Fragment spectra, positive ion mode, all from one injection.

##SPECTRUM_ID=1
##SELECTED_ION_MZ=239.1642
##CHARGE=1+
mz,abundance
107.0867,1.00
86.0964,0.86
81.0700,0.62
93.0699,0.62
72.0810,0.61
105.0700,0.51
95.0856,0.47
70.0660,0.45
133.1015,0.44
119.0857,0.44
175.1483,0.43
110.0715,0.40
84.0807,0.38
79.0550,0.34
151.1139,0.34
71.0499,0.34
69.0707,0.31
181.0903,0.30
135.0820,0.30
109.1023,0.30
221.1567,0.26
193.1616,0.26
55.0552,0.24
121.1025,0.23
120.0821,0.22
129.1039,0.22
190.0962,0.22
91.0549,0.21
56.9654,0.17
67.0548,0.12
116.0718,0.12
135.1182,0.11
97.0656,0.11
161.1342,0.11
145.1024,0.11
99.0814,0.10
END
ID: Losses from the precursor: CH2O2 + H2O to 175.1483. By mass alone: 107.0867 C8H11+, 93.0699 C7H9+, 86.0964 C5H12N+, 81.0700 C6H9+, 72.0810 C4H10N+. RT 2.4 min.

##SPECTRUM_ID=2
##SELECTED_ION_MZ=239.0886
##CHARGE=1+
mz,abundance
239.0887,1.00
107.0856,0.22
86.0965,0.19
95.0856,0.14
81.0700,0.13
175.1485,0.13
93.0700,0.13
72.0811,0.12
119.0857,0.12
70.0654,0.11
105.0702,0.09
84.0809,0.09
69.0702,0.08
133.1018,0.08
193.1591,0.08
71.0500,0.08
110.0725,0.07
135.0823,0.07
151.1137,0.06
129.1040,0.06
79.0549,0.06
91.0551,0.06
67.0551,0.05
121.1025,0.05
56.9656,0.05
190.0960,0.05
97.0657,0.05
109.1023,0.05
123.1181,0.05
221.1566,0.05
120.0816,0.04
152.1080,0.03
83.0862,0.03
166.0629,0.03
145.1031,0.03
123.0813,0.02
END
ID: By mass alone: 107.0856 C8H11+, 95.0856 C7H11+, 93.0700 C7H9+, 86.0965 C5H12N+, 81.0700 C6H9+. RT 2.4 min.

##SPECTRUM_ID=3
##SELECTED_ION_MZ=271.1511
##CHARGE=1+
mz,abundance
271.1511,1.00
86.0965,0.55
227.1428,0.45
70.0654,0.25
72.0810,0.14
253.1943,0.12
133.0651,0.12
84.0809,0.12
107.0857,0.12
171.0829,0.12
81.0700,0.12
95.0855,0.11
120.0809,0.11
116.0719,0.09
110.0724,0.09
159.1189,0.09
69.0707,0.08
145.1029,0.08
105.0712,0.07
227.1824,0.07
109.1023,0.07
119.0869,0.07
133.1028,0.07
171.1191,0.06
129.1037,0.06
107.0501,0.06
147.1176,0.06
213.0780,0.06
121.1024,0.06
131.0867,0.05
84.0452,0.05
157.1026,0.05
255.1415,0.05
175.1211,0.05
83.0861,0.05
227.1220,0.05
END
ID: By mass alone: 107.0857 C8H11+, 86.0965 C5H12N+, 84.0809 C5H10N+, 72.0810 C4H10N+, 70.0654 C4H8N+. RT 2.4 min.

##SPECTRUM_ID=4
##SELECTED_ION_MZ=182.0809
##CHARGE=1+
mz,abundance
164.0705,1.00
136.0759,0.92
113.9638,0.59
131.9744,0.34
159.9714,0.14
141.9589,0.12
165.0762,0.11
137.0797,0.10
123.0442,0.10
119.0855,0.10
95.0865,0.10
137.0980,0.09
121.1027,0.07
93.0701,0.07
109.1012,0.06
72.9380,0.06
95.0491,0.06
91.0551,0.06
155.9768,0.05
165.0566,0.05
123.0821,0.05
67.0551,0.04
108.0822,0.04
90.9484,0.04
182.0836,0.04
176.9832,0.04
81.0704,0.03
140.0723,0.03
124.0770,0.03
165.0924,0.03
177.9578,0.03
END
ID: Losses from the precursor: H2O to 164.0705, CH2O2 to 136.0759. Likely formula C9H11NO3 ([M+H]+, ion C9H12NO3+). Estimated probability 0.89. RT 2.4 min.

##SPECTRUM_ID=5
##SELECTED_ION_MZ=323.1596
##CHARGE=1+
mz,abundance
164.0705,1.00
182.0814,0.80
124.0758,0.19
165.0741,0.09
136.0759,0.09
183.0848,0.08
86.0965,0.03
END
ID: Tentative composition C16H23N2O5+. Estimated probability 0.51. RT 2.4 min.

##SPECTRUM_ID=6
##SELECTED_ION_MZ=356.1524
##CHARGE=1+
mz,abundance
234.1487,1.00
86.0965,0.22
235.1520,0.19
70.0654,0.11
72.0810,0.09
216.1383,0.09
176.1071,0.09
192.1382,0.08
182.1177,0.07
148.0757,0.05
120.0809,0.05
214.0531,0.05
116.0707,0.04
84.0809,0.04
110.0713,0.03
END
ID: Tentative formulas, best first: C17H26NO5S+ (score 0.54, explains 94%). Under C17H26NO5S+: fragments: 234.1487 C14H20NO2+, 86.0965 C5H12N+, 72.0810 C4H10N+, 70.0654 C4H8N+. RT 2.4 min.

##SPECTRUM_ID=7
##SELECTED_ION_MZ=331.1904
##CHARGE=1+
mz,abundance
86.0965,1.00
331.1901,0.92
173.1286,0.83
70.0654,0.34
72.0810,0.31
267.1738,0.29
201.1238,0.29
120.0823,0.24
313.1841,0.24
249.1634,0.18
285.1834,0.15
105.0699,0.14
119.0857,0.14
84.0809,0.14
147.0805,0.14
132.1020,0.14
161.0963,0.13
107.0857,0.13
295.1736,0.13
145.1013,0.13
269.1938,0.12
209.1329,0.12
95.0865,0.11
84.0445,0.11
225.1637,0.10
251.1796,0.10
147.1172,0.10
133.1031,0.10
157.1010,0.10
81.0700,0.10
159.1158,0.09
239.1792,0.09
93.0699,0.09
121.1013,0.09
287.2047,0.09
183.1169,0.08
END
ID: Losses from the precursor: CH2O2 to 285.1834, CH2O2 + H2O to 267.1738. By mass alone: 119.0857 C9H11+, 105.0699 C8H9+, 86.0965 C5H12N+, 72.0810 C4H10N+, 70.0654 C4H8N+. RT 2.4 min.

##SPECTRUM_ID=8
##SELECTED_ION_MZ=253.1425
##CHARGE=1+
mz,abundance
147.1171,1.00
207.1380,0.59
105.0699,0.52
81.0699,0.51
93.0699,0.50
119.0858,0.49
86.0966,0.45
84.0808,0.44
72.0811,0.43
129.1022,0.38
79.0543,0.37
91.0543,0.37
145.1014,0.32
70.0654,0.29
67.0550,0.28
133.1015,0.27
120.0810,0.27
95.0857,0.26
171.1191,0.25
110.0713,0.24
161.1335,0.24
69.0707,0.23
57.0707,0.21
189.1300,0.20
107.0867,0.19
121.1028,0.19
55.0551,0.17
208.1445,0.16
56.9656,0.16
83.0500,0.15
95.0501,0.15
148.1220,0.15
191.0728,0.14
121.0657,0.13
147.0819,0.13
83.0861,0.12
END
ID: Losses from the precursor: CH2O2 to 207.1380. By mass alone: 147.1171 C11H15+, 119.0858 C9H11+, 105.0699 C8H9+, 93.0699 C7H9+, 81.0699 C6H9+. RT 2.4 min.

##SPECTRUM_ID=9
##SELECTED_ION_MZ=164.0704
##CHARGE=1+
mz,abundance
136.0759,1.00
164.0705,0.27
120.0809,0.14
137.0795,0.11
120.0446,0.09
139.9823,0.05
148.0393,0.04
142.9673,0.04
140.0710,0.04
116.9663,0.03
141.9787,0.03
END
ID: Losses from the precursor: CO to 136.0759, CO2 to 120.0809. Main product ions: 148.0393 C8H6NO2+, 136.0759 C8H10NO+, 120.0809 C8H10N+, 120.0446 C7H6NO+. Tentatively Tyrosine, NC(Cc1ccc(O)cc1)C(=O)O or a related isomer (C9H11NO3, [M+H-H2O]+). Estimated probability 0.57. RT 2.4 min.
Possible structures for C9H11NO3 [M+H-H2O]+ (probability): Tyrosine, NC(Cc1ccc(O)cc1)C(=O)O: 7%; 3-Hydroxyphenylalanine, NC(Cc1cccc(O)c1)C(=O)O: 3%; none of these: 90%

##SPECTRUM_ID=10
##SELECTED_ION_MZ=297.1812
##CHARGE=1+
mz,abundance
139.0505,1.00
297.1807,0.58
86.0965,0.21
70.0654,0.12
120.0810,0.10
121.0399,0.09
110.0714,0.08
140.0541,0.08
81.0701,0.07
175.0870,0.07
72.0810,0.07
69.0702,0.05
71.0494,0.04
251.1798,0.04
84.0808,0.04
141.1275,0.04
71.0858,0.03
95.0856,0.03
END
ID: Tentative composition C15H25N2O4+. Another ion of the same compound would help confirm this. Estimated probability 0.79. RT 2.4 min.

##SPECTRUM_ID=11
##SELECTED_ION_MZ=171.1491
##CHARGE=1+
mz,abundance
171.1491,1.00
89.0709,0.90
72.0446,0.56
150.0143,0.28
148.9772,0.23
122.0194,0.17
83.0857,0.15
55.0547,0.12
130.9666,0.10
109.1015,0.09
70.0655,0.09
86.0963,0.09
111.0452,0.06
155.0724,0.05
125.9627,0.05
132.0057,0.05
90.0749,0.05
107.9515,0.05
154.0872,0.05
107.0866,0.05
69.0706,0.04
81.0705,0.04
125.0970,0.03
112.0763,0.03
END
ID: Peaks explained: 89.0709 C3H9N2O+, 83.0857 C6H11+, 72.0446 C3H6NO+. [M+H]+ of C9H18N2O; best candidate, uncertain: 3-Cyclohexyl-1,1-dimethylurea, CN(C)C(=O)NC1CCCCC1. Estimated probability 0.61. RT 2.4 min.
Possible structures for C9H18N2O [M+H]+ (probability): 3-Cyclohexyl-1,1-dimethylurea, CN(C)C(=O)NC1CCCCC1: 61%; none of these: 39%

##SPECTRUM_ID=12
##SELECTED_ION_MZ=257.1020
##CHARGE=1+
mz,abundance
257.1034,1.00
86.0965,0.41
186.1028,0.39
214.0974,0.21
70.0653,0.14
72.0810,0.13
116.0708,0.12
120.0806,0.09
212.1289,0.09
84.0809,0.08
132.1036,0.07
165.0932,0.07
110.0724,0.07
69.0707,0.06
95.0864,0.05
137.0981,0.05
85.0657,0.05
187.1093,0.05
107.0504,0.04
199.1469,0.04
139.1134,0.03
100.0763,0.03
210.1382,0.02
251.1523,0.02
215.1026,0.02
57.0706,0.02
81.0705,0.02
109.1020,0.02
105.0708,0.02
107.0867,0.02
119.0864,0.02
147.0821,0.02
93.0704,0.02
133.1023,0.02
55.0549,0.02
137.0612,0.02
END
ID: Losses from the precursor: HNCO to 214.0974. Tentative composition C13H13N4O2+. RT 2.4 min.

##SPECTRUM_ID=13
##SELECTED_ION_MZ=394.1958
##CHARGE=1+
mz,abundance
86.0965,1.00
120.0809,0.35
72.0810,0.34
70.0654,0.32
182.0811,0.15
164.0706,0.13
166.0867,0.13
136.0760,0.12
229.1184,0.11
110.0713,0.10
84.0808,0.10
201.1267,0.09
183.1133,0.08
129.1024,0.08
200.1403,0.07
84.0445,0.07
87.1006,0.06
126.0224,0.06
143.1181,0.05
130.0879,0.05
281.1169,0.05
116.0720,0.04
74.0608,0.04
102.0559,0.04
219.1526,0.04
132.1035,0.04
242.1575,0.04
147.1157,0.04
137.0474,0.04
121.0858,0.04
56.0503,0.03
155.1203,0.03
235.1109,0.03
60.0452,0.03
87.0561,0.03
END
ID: Likely formula C19H27N3O6 ([M+H]+, ion C19H28N3O6+). Estimated probability 0.98. RT 2.5 min.
Possible structures for C19H27N3O6 [M+H]+ (probability): Ile-Asp-Phe, CCC(C)C(N)C(=O)NC(CC(=O)O)C(=O)NC(Cc1ccccc1)C(=O)O: 20%; Leu-Asp-Phe, CC(C)CC(N)C(=O)NC(CC(=O)O)C(=O)NC(Cc1ccccc1)C(=O)O: 11%; none of these: 69%

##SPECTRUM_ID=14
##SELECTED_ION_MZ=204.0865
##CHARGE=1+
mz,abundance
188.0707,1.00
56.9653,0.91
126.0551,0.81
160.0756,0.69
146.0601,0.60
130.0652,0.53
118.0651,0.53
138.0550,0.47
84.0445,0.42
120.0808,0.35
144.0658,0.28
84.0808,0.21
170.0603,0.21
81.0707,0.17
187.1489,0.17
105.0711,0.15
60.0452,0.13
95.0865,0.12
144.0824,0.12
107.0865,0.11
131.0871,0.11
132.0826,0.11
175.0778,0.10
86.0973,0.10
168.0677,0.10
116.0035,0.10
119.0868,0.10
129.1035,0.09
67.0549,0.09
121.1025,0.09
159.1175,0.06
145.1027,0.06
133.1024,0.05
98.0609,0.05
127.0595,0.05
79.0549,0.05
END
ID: Losses from the precursor: C2H4O2 to 144.0658. The ion is C8H14NO5+. Much of the strong signal is not assigned to this ion. RT 2.5 min.

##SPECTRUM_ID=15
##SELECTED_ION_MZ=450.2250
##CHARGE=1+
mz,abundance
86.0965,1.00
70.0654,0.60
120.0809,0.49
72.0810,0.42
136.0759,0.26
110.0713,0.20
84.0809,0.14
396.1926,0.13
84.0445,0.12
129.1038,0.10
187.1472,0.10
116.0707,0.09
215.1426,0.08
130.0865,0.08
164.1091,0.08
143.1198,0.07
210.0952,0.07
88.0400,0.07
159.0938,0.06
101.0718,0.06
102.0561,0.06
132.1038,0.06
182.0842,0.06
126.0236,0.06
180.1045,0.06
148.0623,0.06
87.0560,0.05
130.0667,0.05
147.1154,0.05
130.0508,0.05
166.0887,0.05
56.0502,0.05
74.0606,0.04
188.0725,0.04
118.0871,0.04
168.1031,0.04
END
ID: Losses from the precursor: 3 H2O to 396.1926. By mass alone: 120.0809 C8H10N+, 86.0965 C5H12N+, 84.0809 C5H10N+, 72.0810 C4H10N+, 70.0654 C4H8N+. RT 2.5 min.

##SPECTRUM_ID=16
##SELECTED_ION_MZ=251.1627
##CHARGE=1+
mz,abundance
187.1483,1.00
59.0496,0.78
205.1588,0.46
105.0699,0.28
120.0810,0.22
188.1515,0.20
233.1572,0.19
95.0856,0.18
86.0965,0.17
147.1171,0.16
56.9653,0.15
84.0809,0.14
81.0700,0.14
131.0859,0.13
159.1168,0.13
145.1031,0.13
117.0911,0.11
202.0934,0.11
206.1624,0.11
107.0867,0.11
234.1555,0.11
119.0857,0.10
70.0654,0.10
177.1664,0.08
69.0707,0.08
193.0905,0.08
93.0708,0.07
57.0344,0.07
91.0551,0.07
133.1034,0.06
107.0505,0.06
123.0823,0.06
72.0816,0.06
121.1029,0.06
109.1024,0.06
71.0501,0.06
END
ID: By mass alone: 147.1171 C11H15+, 105.0699 C8H9+, 95.0856 C7H11+, 86.0965 C5H12N+, 59.0496 C3H7O+. RT 2.5 min.

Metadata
Organism or sample type: Mus musculus
MS platform: Q-Exactive
Preparation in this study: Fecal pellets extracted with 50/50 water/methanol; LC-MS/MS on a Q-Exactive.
Treatment: room air control
Setting: On counter
Genotype: LDLR knockout
Cage: 3
Material: feces
Dose: 8 weeks
Latitude and longitude as deposited: 32.84 N, 117.26 W
Extract: 50/50 water/methanol
Time: collection 10
Medium: high-fat diet
Study: Mouse Fecal Metabolites
Keywords: Mouse, Fecal, Feces
